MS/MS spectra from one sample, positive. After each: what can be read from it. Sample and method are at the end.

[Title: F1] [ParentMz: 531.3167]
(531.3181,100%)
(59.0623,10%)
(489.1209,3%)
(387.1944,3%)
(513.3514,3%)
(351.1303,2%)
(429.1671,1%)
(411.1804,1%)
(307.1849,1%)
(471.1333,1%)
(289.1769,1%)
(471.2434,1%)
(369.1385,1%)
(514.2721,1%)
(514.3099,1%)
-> Ion formula probably C24H49N2NaO7P+. Another ion of the same compound would help confirm this. RT = 55 s

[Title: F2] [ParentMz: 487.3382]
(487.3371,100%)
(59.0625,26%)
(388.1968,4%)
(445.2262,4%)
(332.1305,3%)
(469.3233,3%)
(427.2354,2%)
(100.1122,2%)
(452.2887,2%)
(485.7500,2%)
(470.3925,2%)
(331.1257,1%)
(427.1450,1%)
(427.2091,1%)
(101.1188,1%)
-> Ion formula probably C28H48NaO5+. Another ion of the same compound would help confirm this. RT = 51 s

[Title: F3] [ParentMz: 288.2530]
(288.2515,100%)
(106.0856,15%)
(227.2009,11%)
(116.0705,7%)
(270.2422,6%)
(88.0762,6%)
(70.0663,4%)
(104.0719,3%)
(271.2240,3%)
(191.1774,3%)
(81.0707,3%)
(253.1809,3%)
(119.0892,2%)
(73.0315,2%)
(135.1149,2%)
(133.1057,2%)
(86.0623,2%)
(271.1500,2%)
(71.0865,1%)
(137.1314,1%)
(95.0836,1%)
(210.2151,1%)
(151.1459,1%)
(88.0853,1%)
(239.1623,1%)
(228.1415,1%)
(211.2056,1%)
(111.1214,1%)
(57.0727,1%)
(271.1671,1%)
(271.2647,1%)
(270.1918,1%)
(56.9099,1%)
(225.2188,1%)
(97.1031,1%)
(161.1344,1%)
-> Likely Lauryl diethanolamide, CCCCCCCCCCCC(=O)N(CCO)CCO or a close isomer (C16H33NO3, [M+H]+). RT = 56 s.
Peaks:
- 288.2515 C16H34NO3+ precursor
- 270.2422 C16H32NO2+ loss of H2O
- 227.2009 C14H27O2+ loss of C2H7NO
- 211.2056 C14H27O+ loss of C2H7NO2
- 137.1314 C10H17+ loss of C6H17NO3
- 116.0705 C5H10NO2+ loss of C11H24O
- 106.0856 C4H12NO2+ loss of C12H22O
- 88.0762 C4H10NO+
- 81.0707 C6H9+
- 71.0865 C5H11+
Possible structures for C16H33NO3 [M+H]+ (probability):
- Lauryl diethanolamide, CCCCCCCCCCCC(=O)N(CCO)CCO 0.81
- not listed 0.19

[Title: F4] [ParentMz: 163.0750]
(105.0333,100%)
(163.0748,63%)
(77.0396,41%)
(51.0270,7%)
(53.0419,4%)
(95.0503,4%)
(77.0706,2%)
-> Ion formula probably C10H11O2+. This spectrum alone may not be enough to confirm it. RT = 55 s.
Peaks:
- 163.0748 C10H11O2+ precursor
- 105.0333 C7H5O+ loss of C3H6O
Possible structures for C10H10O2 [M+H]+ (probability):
- Allyl benzoate, C=CCOC(=O)c1ccccc1 0.23
- Benzoylacetone, CC(=O)CC(=O)c1ccccc1 0.05
- cyclopropyl benzoate, O=C(OC1CC1)c1ccccc1 0.03
- not listed 0.69

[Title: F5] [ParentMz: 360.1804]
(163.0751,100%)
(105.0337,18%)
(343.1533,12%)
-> [M+NH4]+ of C20H22O5; a weak lead is Di(propylene glycol) dibenzoate, CC(COCC(C)OC(=O)c1ccccc1)OC(=O)c1ccccc1 or something close to it. RT = 58 s.
Peaks:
- 343.1533 C20H23O5+ loss of NH3
- 163.0751 C10H11O2+ loss of C10H15NO3
- 105.0337 C7H5O+
Possible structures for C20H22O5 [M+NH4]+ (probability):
- Di(propylene glycol) dibenzoate, CC(COCC(C)OC(=O)c1ccccc1)OC(=O)c1ccccc1 0.29
- 2-(2-benzoyloxypropoxy)propyl benzoate, CC(COC(=O)c1ccccc1)OCC(C)OC(=O)c1ccccc1 0.10
- 2-(1-benzoyloxypropan-2-yloxy)propyl benzoate, CC(COC(=O)c1ccccc1)OC(C)COC(=O)c1ccccc1 0.08
- 3-(3-benzoyloxypropoxy)propyl benzoate, O=C(OCCCOCCCOC(=O)c1ccccc1)c1ccccc1 0.07
- not listed 0.46

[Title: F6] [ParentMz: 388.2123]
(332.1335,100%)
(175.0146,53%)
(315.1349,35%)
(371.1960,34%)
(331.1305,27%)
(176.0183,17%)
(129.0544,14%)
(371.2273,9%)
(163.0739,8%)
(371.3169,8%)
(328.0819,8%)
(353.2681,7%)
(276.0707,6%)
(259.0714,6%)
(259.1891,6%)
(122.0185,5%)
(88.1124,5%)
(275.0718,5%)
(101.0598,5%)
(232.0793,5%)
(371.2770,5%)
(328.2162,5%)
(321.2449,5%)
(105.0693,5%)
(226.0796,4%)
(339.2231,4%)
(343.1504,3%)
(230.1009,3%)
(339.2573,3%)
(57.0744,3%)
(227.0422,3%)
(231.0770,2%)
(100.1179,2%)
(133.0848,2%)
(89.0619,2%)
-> Ion formula probably C22H30NO5+. This spectrum alone may not be enough to confirm it. Much of the strong signal is not assigned to this ion. RT = 53 s

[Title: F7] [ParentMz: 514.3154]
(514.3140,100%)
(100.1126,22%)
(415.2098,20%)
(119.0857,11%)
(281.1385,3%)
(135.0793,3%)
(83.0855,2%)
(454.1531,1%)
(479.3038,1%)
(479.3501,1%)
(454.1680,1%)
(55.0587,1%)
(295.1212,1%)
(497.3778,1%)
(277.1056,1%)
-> Tentative formulas, best first: C30H44NO6+ (82% of fragment height). By mass alone: 119.0857 C9H11+, 100.1126 C6H14N+, 83.0855 C6H11+. RT = 46 s

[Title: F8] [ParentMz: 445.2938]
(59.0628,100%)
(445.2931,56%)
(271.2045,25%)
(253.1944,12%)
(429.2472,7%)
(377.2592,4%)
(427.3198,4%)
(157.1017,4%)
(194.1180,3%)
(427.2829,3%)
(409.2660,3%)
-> Ion formula probably C27H41O5+. A better scan would help confirm this. RT = 42 s

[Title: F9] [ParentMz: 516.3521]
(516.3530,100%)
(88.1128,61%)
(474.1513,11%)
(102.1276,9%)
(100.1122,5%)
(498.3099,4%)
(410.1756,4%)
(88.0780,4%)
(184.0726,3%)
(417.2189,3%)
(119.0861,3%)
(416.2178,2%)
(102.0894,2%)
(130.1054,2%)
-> Tentative formulas, best first: C27H50NO8+ (46% of fragment height). By mass alone: 102.1276 C6H16N+, 100.1122 C6H14N+, 88.1128 C5H14N+. RT = 47 s

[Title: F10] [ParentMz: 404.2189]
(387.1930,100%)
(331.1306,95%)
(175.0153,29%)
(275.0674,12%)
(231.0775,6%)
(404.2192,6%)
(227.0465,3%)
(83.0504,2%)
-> Reads as metal adduct ion. RT = 43 s

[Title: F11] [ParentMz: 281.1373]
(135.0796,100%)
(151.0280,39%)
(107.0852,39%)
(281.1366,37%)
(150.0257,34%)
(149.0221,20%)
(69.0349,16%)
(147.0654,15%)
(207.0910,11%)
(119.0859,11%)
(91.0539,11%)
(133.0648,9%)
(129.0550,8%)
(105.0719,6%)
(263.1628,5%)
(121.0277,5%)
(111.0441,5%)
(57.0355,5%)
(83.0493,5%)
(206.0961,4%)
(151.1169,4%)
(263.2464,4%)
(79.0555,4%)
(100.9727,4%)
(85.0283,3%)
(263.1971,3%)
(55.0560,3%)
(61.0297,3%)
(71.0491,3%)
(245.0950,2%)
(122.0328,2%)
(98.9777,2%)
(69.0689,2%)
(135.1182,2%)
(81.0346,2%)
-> Ion C15H21O5+, likely [M+H]+ of C15H20O5; structure open. RT = 45 s.
Peaks:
- 281.1366 C15H21O5+ precursor
- 149.0221 C8H5O3+ loss of C7H16O2
- 147.0654 C6H11O4+ loss of C9H10O
- 135.0796 C9H11O+ loss of C6H10O4
- 133.0648 C9H9O+ loss of C6H12O4
- 129.0550 C6H9O3+ loss of C9H12O2
- 121.0277 C7H5O2+ loss of C8H16O3
- 119.0859 C9H11+ loss of C6H10O5
- 111.0441 C6H7O2+ loss of C9H14O3
- 107.0852 C8H11+ loss of C7H10O5
- 91.0539 C7H7+ loss of C8H14O5
- 83.0493 C5H7O+ loss of C10H14O4

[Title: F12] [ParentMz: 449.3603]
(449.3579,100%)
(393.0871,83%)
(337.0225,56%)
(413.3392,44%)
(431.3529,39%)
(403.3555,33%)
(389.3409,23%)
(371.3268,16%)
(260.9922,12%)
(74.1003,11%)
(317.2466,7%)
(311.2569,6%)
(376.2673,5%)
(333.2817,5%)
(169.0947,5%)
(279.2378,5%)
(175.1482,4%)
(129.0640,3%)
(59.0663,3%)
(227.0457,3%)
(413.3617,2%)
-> Precursor loses 2 H2O to 413.3392, CH2O2 to 403.3555, C2H4O2 to 389.3409. RT = 59 s

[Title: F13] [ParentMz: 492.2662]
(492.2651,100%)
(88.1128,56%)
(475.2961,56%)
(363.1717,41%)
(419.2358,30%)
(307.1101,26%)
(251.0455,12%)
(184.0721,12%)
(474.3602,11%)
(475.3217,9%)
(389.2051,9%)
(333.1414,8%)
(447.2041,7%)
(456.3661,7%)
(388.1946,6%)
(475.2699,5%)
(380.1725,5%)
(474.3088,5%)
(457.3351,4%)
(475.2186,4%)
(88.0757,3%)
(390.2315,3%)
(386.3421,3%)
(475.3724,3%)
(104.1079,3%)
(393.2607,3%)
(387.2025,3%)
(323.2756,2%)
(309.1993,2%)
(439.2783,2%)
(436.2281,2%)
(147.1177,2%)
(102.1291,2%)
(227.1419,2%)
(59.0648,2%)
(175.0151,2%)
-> By mass alone: 88.1128 C5H14N+, 88.0757 C4H10NO+. RT = 54 s

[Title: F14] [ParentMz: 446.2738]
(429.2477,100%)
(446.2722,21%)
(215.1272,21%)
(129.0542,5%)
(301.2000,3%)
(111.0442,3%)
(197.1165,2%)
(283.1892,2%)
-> [M+NH4]+ of C22H36O8; best candidate, uncertain: CC1(C)COC(=O)CCCCC(=O)OCC(C)(C)COC(=O)CCCCC(=O)OC1. RT = 46 s.
Peaks:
- 446.2722 C22H40NO8+ precursor
- 429.2477 C22H37O8+ loss of NH3
- 215.1272 C11H19O4+
- 129.0542 C6H9O3+
Possible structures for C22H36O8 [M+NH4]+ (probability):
- CC1(C)COC(=O)CCCCC(=O)OCC(C)(C)COC(=O)CCCCC(=O)OC1 0.68
- not listed 0.32

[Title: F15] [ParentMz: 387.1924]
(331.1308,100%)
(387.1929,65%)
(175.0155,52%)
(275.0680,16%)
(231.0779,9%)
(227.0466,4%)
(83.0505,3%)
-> Ion formula probably C19H32O6P+. RT = 43 s.
Peaks:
- 387.1929 C19H32O6P+ precursor
- 331.1308 C15H24O6P+ loss of C4H8
- 275.0680 C11H16O6P+ loss of C8H16
- 231.0779 C10H16O4P+ loss of C9H16O2
- 227.0466 C10H12O4P+ loss of C9H20O2
- 175.0155 C6H8O4P+

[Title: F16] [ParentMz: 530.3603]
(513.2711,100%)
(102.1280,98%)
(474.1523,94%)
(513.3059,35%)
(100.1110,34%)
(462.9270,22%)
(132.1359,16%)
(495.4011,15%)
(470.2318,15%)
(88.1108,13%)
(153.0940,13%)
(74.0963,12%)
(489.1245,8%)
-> By mass alone: 102.1280 C6H16N+, 100.1110 C6H14N+, 88.1108 C5H14N+, 74.0963 C4H12N+. RT = 52 s

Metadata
Organism or sample type: Homo sapiens
Preparation in this study: Serum lipid extraction.
Run details: method: LC-QTOF positive mode; material: serum; clinical group: benign multiple sclerosis
Title: Metabolomics Workbench ST000688 - GNPS - Biomarkers for different types of Multiple Scelerosis (MS) (BMS vs SPMS lipidomics)
